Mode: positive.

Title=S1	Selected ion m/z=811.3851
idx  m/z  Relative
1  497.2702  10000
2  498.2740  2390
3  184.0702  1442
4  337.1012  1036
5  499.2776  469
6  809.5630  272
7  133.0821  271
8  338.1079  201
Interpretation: C42H60NaO14+; most likely C42H60O14 as [M+Na]+. No structure assigned. RT = 8.0 min.
Peaks:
- 497.2702 C24H42NaO9+

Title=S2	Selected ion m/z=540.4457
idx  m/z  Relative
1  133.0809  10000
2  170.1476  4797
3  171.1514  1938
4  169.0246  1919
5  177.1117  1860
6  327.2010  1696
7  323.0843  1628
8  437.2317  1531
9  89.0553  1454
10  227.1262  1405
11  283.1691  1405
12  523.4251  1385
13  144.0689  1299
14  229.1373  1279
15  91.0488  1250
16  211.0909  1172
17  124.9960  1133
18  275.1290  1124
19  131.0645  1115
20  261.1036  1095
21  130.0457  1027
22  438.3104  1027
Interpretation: C28H62NO8+; most likely C28H58O8 as [M+NH4]+. No structure assigned. Much of the strong signal is not assigned to this ion. RT = 8.0 min

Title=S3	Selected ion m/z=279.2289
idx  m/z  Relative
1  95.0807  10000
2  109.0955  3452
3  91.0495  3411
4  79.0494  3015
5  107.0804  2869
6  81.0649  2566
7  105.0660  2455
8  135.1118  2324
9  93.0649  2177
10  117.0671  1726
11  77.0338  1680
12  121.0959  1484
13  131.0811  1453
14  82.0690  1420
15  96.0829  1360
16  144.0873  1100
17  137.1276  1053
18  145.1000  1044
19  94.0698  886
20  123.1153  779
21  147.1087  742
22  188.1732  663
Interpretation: Not annotated. RT = 8.0 min

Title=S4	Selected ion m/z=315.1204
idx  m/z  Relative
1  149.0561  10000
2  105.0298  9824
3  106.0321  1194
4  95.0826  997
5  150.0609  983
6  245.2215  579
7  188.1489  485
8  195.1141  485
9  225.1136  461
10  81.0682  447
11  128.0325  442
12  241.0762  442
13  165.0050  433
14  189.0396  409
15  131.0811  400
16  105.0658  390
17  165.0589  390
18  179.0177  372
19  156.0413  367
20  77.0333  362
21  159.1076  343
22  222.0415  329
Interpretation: Composition C18H19O5+; not identified further. Much of the strong signal is not assigned to this ion. RT = 8.1 min

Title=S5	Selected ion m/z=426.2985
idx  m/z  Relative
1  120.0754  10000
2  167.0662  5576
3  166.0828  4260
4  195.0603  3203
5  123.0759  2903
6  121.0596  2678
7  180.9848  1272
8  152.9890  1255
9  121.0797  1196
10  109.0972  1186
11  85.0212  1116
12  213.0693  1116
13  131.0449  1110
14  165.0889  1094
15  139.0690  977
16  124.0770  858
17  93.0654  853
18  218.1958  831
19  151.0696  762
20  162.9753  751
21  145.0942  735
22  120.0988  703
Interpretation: Best ion formula, uncertain: C27H40NO3+. Much of the strong signal is not assigned to this ion. RT = 8.1 min

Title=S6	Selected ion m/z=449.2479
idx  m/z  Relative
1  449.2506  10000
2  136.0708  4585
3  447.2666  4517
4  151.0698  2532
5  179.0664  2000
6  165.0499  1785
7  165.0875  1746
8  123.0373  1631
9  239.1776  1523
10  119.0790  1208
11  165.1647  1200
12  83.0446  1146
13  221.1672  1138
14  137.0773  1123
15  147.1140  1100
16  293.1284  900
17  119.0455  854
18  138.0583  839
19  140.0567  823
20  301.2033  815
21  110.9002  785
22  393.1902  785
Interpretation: Best ion formula, uncertain: C23H38NaO7+. Another ion of the same compound would help confirm this. RT = 8.1 min

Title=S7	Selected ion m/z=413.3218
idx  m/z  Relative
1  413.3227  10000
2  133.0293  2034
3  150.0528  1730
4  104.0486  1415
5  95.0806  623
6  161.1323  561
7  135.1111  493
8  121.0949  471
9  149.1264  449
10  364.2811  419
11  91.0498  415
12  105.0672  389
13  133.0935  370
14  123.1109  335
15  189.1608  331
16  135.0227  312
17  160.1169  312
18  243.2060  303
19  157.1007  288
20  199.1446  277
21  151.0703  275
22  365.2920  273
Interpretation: Small ions: 161.1323 C12H17+, 157.1007 C12H13+, 104.0486 C7H6N+. RT = 8.2 min

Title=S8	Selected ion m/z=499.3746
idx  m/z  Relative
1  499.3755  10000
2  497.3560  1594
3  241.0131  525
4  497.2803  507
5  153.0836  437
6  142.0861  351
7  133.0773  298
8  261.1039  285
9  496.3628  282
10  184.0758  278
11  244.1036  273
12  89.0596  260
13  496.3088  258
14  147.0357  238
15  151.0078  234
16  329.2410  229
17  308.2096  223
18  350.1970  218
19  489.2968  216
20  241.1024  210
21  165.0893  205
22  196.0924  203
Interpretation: Best ion formula, uncertain: C30H52NaO4+. This scan alone may not settle the call. RT = 8.2 min

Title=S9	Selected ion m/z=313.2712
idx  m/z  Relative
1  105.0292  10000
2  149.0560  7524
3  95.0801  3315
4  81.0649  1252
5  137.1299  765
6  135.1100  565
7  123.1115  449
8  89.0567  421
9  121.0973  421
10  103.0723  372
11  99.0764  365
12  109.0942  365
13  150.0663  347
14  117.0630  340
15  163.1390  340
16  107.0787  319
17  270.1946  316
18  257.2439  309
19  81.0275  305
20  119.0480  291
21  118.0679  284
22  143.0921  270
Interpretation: Best ion formula, uncertain: C19H37O3+. Another ion of the same compound would help confirm this. Much of the strong signal is not assigned to this ion. RT = 8.2 min

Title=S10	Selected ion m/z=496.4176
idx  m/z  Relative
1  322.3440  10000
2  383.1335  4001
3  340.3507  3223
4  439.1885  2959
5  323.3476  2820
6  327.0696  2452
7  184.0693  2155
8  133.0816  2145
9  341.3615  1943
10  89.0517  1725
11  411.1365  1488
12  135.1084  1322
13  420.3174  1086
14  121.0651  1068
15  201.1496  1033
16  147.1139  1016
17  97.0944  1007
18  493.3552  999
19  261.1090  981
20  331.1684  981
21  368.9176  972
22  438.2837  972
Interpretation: Best ion formula, uncertain: C26H58NO7+. This scan alone may not settle the call. Much of the strong signal is not assigned to this ion. RT = 8.2 min

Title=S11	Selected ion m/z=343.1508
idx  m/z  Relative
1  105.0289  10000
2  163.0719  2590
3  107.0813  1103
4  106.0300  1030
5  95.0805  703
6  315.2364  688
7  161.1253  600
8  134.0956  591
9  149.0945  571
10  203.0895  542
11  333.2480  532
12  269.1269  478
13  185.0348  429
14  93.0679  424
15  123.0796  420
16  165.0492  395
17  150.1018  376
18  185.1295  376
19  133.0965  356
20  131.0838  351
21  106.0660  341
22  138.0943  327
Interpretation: Composition C20H23O5+; not identified further. Much of the strong signal is not assigned to this ion. RT = 8.3 min

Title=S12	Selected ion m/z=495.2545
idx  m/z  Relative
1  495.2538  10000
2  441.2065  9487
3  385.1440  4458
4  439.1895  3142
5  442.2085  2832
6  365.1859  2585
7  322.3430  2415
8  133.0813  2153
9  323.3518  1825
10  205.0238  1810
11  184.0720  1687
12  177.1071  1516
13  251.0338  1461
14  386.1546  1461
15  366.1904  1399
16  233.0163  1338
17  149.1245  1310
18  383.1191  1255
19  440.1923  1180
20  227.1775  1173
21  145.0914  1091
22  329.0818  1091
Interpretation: Best ion formula, uncertain: C24H40NaO9+. Another ion of the same compound would help confirm this. RT = 8.4 min

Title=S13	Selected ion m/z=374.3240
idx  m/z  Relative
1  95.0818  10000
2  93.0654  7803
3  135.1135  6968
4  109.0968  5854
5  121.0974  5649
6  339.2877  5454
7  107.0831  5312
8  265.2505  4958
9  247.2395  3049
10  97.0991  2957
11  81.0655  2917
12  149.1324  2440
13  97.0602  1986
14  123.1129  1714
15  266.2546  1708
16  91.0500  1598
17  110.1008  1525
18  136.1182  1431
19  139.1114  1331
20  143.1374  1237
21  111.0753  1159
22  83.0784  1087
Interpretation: Best ion formula, uncertain: C21H44NO4+. This scan alone may not settle the call. Much of the strong signal is not assigned to this ion. RT = 8.4 min

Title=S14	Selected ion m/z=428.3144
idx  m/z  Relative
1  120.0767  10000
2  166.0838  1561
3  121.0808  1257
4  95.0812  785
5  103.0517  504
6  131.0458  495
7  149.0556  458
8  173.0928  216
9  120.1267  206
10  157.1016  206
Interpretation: Composition C27H42NO3+; not identified further. This scan alone may not settle the call. RT = 8.4 min

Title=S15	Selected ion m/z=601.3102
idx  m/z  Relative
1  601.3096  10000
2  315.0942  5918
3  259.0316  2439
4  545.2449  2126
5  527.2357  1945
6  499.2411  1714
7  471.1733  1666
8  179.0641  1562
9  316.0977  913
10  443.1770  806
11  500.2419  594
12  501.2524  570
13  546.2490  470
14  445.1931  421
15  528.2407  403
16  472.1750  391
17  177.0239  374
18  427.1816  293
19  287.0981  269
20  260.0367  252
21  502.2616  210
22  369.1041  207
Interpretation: C28H51NaO10P+; most likely C28H51O10P as [M+Na]+. No structure assigned. RT = 8.5 min.
Peaks:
- 601.3096 C28H51NaO10P+ (precursor)
- 545.2449 C24H43NaO10P+ (loss of C4H8)
- 527.2357 C24H41NaO9P+ (loss of C4H10O)
- 499.2411 C23H41NaO8P+
- 471.1733 C20H33NaO9P+
- 445.1931 C19H35NaO8P+
- 443.1770 C19H33NaO8P+
- 315.0942 C12H21NaO6P+

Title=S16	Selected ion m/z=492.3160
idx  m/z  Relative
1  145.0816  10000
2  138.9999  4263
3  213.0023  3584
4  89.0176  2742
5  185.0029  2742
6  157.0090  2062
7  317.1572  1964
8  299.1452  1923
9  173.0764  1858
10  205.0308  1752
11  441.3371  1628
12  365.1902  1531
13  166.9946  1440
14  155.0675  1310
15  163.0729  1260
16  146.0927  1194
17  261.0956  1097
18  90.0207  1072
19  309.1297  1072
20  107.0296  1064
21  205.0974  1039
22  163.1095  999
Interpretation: Best ion formula, uncertain: C24H46NO9+. This scan alone may not settle the call. Much of the strong signal is not assigned to this ion. RT = 8.5 min

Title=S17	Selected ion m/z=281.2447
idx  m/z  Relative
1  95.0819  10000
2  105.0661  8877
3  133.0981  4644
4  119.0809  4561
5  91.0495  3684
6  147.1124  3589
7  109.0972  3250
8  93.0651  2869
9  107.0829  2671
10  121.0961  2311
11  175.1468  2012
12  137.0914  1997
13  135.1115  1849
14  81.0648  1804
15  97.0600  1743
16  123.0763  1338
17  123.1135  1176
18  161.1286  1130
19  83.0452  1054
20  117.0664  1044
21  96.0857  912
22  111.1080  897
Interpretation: Unknown. RT = 8.5 min

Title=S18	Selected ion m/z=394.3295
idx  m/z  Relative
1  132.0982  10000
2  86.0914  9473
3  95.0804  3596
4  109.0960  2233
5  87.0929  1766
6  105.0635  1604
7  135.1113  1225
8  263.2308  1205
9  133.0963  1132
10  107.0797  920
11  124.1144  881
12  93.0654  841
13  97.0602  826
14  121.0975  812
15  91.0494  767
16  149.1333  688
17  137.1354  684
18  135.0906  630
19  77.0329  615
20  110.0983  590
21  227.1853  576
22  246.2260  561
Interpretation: Composition C24H44NO3+; not identified further. This scan alone may not settle the call. Much of the strong signal is not assigned to this ion. RT = 8.5 min

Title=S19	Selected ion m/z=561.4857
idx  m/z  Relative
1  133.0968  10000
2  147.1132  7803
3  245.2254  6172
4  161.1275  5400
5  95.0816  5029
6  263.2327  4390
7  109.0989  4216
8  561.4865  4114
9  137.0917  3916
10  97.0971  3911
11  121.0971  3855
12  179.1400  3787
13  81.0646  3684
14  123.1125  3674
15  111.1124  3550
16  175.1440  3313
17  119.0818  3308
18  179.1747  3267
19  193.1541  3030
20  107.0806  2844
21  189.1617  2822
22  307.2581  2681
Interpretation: Best ion formula, uncertain: C36H65O4+. This scan alone may not settle the call. Much of the strong signal is not assigned to this ion. RT = 8.5 min

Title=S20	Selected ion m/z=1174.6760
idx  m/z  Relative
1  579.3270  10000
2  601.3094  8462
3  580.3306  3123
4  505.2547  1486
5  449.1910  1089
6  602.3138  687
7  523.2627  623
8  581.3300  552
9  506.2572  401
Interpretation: Composition C56H106NO20P2+; not identified further. Another ion of the same compound would help confirm this. Much of the strong signal is not assigned to this ion. RT = 8.5 min

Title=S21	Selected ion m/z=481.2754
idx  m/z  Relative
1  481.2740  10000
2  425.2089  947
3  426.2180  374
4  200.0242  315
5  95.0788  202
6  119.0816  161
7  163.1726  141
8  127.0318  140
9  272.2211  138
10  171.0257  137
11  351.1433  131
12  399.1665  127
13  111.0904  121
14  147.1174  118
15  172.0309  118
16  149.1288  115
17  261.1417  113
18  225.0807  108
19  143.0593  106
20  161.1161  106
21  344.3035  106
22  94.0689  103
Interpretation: Best ion formula, uncertain: C24H42NaO8+. Another ion of the same compound would help confirm this. RT = 8.5 min

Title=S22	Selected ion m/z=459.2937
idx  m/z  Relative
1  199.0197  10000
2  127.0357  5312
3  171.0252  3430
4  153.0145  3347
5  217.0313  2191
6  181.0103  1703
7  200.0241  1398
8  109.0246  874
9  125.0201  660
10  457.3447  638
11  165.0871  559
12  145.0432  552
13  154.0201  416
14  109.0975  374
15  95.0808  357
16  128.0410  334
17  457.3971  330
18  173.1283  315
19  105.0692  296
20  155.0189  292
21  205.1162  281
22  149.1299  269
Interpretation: Composition C24H43O8+; not identified further. This scan alone may not settle the call. Much of the strong signal is not assigned to this ion. RT = 8.5 min

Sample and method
Organism: Homo sapiens
Instrument: maXis
Study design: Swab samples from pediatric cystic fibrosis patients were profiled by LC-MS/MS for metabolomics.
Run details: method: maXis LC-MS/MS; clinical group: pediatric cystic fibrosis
Title: Pediatric CF samples
